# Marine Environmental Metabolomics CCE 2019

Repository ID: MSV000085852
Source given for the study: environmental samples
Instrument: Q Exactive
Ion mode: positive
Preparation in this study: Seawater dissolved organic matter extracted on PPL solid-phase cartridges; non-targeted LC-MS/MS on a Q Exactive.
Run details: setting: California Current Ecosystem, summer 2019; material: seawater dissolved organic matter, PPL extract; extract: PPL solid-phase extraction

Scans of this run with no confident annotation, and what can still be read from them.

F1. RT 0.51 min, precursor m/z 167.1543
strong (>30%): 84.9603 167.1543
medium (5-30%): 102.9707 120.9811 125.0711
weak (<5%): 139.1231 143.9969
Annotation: Likely inorganic or metal-containing ion. A better scan would help confirm this.

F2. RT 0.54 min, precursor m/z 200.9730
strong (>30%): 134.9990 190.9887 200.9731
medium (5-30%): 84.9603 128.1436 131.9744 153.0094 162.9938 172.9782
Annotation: Reads as calcium adduct ion (CaC8H3NO3+).

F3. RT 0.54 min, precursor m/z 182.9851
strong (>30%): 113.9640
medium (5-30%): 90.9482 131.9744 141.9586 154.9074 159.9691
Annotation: Likely inorganic or metal-containing ion.

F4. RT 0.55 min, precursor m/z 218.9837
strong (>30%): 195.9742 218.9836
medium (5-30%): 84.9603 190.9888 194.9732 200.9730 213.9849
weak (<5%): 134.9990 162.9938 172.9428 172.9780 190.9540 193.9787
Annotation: Likely inorganic or metal-containing ion.

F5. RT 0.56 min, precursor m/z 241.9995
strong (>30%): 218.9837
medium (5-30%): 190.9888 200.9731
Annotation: Likely inorganic or metal-containing ion.

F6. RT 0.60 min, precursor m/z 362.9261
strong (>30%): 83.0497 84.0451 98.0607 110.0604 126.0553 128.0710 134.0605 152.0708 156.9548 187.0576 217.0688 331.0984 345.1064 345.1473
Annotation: Likely inorganic or metal-containing ion. A better scan would help confirm this.

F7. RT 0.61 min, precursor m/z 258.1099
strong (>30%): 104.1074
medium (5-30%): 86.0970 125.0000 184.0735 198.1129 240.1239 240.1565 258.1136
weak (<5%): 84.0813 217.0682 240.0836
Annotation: Fragment formulas: 184.0735 C5H15NO4P+, 125.0000 C2H6O4P+, 104.1074 C5H14NO+, 86.0970 C5H12N+. Ion formula probably C8H21NO6P+. Likely class: Glycerophospholipids.

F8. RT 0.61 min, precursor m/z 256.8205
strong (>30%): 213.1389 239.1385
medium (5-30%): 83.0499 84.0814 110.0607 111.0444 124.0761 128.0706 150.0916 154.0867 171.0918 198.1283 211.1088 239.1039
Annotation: Likely inorganic or metal-containing ion. A better scan would help confirm this.
